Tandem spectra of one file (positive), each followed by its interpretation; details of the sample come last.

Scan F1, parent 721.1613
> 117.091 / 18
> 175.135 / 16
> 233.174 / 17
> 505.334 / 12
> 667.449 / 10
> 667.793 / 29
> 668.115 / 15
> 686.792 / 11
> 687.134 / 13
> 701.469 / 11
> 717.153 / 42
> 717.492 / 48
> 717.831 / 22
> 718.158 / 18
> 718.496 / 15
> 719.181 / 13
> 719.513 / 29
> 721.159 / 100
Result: Low-mass fragments fit 117.091 C6H13O2+. Elutes at 584 s.

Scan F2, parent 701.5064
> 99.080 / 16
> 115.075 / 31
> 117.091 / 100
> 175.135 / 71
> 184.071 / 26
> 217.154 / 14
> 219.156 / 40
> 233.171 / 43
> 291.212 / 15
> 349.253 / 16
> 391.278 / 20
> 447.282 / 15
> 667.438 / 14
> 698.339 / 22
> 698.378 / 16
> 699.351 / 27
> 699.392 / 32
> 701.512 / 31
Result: Low-mass fragments fit 117.091 C6H13O2+, 115.075 C6H11O2+. Elutes at 307 s.

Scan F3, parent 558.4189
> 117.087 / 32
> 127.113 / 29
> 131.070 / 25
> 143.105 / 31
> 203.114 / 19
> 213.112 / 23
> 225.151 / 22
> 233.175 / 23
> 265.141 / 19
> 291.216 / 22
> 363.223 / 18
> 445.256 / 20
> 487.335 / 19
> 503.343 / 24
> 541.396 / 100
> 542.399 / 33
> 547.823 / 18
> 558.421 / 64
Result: Tentative composition C27H60NO10+. A better scan would help confirm this. Elutes at 271 s.

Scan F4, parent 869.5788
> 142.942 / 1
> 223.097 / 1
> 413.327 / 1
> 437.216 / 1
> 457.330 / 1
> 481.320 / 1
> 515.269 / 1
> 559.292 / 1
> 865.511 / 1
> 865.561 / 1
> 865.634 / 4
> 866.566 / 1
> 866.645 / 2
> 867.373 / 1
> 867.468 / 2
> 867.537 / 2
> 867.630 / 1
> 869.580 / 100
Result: Tentative composition C42H86NaO16+. This ion alone may not settle the call. Elutes at 377 s.

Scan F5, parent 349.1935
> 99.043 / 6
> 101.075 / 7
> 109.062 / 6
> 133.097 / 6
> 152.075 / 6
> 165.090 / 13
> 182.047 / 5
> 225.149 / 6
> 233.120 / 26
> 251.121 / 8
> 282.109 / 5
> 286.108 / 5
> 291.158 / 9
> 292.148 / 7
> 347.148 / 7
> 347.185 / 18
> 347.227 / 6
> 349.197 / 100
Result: Low-mass fragments fit 133.097 C5H13N2O2+. Elutes at 226 s.

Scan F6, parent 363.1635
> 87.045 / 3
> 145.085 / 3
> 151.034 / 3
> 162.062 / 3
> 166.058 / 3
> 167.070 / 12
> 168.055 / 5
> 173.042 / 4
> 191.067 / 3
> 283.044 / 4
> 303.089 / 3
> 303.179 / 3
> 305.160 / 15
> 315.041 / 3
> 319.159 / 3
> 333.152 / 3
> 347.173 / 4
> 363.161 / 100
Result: Losses from the precursor: CH2O to 333.152. Low-mass fragments fit 168.055 C10H6N3+. Elutes at 121 s.

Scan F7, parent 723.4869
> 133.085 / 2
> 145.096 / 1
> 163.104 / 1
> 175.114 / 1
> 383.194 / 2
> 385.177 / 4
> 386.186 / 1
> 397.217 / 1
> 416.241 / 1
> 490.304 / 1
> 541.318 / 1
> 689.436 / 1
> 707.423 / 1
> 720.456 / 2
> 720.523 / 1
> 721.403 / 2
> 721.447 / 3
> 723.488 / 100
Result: The ion is C35H72NaO13+. This ion alone may not settle the call. Elutes at 360 s.

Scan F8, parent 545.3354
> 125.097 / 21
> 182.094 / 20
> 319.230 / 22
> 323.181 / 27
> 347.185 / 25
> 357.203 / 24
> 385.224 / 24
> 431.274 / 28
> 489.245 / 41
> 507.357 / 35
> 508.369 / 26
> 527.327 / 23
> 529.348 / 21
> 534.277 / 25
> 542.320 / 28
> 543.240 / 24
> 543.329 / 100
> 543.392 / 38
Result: Unassigned. Elutes at 283 s.

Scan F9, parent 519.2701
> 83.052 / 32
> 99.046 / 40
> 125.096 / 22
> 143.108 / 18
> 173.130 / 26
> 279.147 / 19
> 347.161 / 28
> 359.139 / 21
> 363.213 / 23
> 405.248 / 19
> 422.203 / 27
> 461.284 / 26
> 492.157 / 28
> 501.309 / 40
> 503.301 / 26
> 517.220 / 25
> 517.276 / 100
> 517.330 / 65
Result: Low-mass fragments fit 125.096 C8H13O+. Elutes at 244 s.

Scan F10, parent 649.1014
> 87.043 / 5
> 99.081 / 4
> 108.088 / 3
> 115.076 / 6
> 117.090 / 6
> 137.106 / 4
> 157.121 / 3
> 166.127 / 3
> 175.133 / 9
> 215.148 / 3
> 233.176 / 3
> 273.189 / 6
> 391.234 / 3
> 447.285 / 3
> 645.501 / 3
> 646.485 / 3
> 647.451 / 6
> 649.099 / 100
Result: Low-mass fragments fit 115.076 C6H11O2+, 99.081 C6H11O+. Elutes at 516 s.

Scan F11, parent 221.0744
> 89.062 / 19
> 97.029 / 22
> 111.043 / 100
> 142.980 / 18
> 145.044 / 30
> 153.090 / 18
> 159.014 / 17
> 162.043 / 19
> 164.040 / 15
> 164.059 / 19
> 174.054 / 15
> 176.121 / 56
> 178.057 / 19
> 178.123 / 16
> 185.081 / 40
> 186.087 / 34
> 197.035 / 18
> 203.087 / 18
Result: Possibly a dimer of the ion at 111.043. Elutes at 38 s.

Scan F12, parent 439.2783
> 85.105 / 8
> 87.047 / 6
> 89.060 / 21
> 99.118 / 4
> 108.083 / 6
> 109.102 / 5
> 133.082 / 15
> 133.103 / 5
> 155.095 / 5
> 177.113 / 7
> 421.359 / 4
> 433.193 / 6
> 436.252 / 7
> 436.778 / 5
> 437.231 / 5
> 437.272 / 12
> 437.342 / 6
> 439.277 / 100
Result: Low-mass fragments fit 109.102 C8H13+, 89.060 C4H9O2+. Elutes at 360 s.

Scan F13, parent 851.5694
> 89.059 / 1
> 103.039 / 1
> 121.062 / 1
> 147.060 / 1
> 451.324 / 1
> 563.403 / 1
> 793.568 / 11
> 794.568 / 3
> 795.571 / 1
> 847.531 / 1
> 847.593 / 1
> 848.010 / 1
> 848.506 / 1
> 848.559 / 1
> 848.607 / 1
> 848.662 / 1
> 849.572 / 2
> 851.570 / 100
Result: Low-mass fragments fit 103.039 C4H7O3+, 89.059 C4H9O2+. Elutes at 453 s.

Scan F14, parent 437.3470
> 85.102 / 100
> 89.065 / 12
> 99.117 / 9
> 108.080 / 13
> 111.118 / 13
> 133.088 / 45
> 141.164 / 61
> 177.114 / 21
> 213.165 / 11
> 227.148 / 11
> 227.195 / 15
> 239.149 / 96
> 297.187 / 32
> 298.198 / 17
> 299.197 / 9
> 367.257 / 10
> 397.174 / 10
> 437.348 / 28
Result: C23H49O7+; most likely C23H48O7 as [M+H]+. No structure assigned. Likely class: Organooxygen compounds. A better scan would help confirm this. Elutes at 366 s.
Assigned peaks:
  m/z 437.348 C23H49O7+ precursor
  m/z 239.149 C10H23O6+
  m/z 141.164 C10H21+
  m/z 99.117 C7H15+
  m/z 85.102 C6H13+
Ranked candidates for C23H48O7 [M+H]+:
  CCCCCCCCCCOCC(C)OCCOCCOCCOCCOCCO (in silico): 0.15
  something else: 0.85

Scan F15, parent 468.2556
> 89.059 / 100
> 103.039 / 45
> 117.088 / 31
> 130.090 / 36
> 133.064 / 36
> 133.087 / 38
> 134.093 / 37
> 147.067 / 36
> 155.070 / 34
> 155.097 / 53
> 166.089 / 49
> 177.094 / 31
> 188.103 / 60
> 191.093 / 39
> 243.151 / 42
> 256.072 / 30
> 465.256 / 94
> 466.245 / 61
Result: Low-mass fragments fit 155.070 C8H11O3+, 103.039 C4H7O3+, 89.059 C4H9O2+. Elutes at 194 s.
